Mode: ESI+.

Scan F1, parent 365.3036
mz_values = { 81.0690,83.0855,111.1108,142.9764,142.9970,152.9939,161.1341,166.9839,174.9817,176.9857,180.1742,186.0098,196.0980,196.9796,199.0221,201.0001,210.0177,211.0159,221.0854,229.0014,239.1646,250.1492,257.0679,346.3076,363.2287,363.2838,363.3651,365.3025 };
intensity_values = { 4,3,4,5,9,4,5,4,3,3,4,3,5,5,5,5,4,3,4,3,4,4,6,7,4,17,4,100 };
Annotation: By mass alone: 142.9970 C5H3O5+, 83.0855 C6H11+, 81.0690 C6H9+. Formula: undetermined. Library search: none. It comes off at 6.9 min.

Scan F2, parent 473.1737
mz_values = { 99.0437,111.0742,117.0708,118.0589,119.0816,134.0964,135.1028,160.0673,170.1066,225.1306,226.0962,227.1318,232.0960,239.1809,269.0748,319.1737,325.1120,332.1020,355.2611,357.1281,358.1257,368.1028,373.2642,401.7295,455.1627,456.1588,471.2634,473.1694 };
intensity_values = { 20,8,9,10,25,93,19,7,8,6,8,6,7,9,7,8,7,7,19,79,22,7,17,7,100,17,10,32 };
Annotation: Losses from the precursor: H2O to 455.1627. By mass alone: 134.0964 C9H12N+. Formula: undetermined. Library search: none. It comes off at 2.7 min.

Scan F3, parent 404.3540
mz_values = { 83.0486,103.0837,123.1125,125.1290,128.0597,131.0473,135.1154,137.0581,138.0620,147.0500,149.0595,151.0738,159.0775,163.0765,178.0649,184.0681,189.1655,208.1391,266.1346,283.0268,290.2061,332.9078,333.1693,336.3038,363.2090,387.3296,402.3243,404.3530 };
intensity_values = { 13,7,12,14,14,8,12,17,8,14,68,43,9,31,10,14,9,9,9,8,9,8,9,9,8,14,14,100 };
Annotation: Composition C26H46NO2+; not identified further. A better scan would help confirm this. It comes off at 5.6 min.

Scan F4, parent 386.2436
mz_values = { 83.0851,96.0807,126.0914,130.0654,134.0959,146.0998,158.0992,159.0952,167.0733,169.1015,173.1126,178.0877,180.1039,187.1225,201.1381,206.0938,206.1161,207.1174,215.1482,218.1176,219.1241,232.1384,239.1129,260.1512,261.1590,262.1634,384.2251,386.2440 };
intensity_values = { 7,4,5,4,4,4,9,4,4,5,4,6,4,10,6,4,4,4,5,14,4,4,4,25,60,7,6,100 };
assignment = ["C6H11+","C6H10N+","C7H12NO+","C9H8N+","C9H12N+","","","","","","","","","C12H15N2+","C13H17N2+","","C12H16NO2+","","","C13H16NO2+","","","","C15H20N2O2+•","C15H21N2O2+","","","C22H32N3O3+ (precursor)"]
Annotation: Best ion formula, uncertain: C22H32N3O3+. It comes off at 2.7 min.

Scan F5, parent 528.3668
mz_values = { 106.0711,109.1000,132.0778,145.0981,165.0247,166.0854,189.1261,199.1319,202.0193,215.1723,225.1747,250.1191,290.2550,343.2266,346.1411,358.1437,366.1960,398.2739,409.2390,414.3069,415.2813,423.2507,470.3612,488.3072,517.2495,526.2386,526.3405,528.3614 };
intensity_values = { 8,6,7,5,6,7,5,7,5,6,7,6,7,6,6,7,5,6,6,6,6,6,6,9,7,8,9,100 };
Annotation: Best ion formula, uncertain: C30H51NNaO5+. This ion alone may not settle the call. It comes off at 4.5 min.

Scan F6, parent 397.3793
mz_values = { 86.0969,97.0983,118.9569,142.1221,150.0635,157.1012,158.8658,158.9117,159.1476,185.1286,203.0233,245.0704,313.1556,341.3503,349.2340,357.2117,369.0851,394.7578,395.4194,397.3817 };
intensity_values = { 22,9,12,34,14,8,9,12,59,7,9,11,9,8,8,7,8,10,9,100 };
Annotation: By mass alone: 157.1012 C12H13+, 142.1221 C8H16NO+, 86.0969 C5H12N+. Ranked ion formulas (unconfirmed): C24H49N2O2+, score 0.25. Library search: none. It comes off at 6.3 min.

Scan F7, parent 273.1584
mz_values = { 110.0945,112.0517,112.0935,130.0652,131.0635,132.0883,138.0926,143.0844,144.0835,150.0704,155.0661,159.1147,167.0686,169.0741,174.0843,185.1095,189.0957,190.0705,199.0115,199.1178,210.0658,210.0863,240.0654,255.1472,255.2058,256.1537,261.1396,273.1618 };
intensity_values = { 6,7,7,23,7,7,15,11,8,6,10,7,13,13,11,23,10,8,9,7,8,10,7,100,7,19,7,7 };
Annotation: Losses from the precursor: H2O to 255.1472. Ranked ion formulas (unconfirmed): C16H21N2O2+, score 0.92. The first would be C16H20N2O2 as [M+H]+. Assuming C16H21N2O2+: peaks explained: 255.1472 C16H19N2O+, 143.0844 C11H11+, 130.0652 C9H8N+. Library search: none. It comes off at 2.9 min.

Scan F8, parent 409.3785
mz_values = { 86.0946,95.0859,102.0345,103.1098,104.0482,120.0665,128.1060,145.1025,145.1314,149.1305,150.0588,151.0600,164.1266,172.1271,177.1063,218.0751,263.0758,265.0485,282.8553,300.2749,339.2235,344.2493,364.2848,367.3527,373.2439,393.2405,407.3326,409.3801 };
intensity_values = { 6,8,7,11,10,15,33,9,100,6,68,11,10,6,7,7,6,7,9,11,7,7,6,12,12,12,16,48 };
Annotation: By mass alone: 164.1266 C7H18NO3+, 104.0482 C7H6N+, 95.0859 C7H11+. Formula: undetermined. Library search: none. It comes off at 6.2 min.

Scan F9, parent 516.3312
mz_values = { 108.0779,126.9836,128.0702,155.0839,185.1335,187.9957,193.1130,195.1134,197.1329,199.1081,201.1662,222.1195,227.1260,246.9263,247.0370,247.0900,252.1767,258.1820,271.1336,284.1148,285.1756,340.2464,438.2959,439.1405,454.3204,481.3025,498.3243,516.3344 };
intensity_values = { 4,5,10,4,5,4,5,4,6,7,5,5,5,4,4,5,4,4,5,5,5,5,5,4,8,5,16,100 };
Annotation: By mass alone: 155.0839 C12H11+, 128.0702 C6H10NO2+. Formula: undetermined. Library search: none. It comes off at 3.8 min.

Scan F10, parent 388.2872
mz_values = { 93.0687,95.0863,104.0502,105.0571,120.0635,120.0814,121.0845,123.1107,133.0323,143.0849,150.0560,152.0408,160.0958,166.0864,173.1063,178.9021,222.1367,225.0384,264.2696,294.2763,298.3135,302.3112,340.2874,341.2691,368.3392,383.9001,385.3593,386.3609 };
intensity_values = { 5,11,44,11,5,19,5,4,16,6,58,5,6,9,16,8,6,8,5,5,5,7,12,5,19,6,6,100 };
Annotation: Composition C21H42NO3S+; not identified further. It comes off at 6.5 min.

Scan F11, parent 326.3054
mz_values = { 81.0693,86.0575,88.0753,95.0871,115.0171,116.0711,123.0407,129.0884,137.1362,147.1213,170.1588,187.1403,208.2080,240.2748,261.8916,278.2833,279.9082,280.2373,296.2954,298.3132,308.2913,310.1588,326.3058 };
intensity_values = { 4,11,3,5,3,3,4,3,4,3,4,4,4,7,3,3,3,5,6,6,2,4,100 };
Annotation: Best ion formula, uncertain: C20H40NO2+. It comes off at 6.8 min.

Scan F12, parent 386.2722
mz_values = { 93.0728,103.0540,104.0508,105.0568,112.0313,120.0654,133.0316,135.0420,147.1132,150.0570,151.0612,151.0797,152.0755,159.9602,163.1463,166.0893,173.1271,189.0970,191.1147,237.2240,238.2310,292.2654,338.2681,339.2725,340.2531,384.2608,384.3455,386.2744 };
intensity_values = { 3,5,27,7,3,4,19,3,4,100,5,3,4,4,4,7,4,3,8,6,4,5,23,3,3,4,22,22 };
assignment = ["","C8H7+","","","","C4H10NO3+","C5H9O2S+","","","C5H12NO2S+","","","","","","C6H16NO2S+","","","","","","","C20H36NO3+ (loss of CH4S)","","","","","C21H40NO3S+ (precursor)"]
Annotation: Likely formula C21H39NO3S ([M+H]+, ion C21H40NO3S+). Likely class: Carboxylic acids and derivatives. It comes off at 5.9 min.

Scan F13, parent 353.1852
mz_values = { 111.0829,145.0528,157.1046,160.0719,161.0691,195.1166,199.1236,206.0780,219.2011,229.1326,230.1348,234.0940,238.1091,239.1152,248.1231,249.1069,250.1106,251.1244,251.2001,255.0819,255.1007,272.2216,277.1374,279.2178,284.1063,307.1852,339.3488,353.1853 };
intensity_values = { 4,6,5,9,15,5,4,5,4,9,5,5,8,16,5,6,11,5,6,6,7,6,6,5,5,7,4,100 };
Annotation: Best ion formula, uncertain: C21H25N2O3+. It comes off at 4.4 min.

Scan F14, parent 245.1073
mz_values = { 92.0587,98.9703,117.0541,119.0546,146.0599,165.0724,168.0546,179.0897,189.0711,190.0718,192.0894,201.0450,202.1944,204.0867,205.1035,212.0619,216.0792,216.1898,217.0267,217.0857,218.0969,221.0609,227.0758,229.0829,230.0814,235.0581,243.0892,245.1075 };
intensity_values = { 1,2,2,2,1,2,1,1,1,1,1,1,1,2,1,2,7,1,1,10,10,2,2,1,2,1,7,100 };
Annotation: Likely formula C17H12N2 ([M+H]+, ion C17H13N2+). It comes off at 4.5 min.

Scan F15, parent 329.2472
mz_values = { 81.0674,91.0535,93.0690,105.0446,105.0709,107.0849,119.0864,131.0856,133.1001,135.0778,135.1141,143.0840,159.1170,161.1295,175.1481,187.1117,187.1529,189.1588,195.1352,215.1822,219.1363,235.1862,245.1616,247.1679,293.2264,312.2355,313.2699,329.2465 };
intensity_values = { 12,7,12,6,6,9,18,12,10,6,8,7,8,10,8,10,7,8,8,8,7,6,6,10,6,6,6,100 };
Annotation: Composition C22H33O2+; not identified further. It comes off at 6.3 min.

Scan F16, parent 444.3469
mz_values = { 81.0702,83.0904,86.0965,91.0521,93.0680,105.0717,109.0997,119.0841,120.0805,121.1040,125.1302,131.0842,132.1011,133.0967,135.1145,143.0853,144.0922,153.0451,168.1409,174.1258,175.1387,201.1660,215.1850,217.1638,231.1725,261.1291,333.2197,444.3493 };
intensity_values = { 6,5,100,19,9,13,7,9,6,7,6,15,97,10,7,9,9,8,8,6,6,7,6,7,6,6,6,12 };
assignment = ["C6H9+","","C5H12N+","","","","C8H13+","C9H11+","C8H10N+","","","C10H11+","C6H14NO2+","","","C11H11+","","","","C12H16N+","","","","","C16H23O+","","","C28H46NO3+ (precursor)"]
Annotation: Tentatively the lipid FA 22:5 amide of leucine (C28H45NO3, [M+H]+). It comes off at 6.6 min.

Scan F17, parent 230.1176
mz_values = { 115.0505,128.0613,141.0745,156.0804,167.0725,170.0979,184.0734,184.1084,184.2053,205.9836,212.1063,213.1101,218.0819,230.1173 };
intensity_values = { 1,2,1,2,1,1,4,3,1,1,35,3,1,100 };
assignment = ["","","","C11H10N+ (loss of C3H6O2)","","","","","","","C14H14NO+ (loss of H2O)","","","C14H16NO2+ (precursor)"]
Annotation: Composition C14H16NO2+; not identified further. A better scan would help confirm this. It comes off at 3.3 min.

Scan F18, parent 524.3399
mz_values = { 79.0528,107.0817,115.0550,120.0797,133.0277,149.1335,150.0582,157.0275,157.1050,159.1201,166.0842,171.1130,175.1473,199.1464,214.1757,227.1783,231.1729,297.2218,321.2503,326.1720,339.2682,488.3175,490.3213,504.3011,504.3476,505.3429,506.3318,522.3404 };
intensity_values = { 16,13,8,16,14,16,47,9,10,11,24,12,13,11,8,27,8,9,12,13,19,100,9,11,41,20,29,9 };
assignment = ["","","","C8H10N+","C8H5O2+","","C5H12NO2S+","","","C9H19S+","","","C13H19+","C15H19+","","C17H23+","C16H23O+","C18H33OS+","","","","C29H46NO3S+ (loss of 2 H2O)","","","","","",""]
Annotation: Tentatively Met-DCA, CSCCC(NC(=O)CCC(C)C1CCC2C3CCC4CC(O)CCC4(C)C3CC(O)C12C)C(=O)O or a related isomer (C29H49NO5S, [M+H]+). It comes off at 4.2 min.
Chance of each structure for C29H49NO5S [M+H]+: Met-DCA, CSCCC(NC(=O)CCC(C)C1CCC2C3CCC4CC(O)CCC4(C)C3CC(O)C12C)C(=O)O 0.18; Met-CDCA, CSCCC(NC(=O)CCC(C)C1CCC2C3C(O)CC4CC(O)CCC4(C)C3CCC12C)C(=O)O 0.10; CCOC(=O)C(CS)NC(=O)CCC(C)C1CCC2C3CCC4CC(O)CCC4(C)C3CC(O)C12C (in silico) 0.03; none of these 0.69

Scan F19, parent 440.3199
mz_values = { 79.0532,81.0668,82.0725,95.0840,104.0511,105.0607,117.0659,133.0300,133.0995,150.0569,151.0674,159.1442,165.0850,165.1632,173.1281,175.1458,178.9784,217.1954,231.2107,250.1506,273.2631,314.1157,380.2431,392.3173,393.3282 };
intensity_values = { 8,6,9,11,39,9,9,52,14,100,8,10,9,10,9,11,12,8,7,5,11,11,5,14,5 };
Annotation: Likely formula C25H45NO3S ([M+H]+, ion C25H46NO3S+). It comes off at 6.9 min.

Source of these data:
Sample origin: Homo sapiens
Instrument: maXis
Study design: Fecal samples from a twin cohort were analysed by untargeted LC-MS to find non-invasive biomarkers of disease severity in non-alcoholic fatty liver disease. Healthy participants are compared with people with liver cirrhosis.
Material: feces
Clinical group: healthy
Extract: methanol-water (1:1)
Method: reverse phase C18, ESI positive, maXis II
Study: twin study
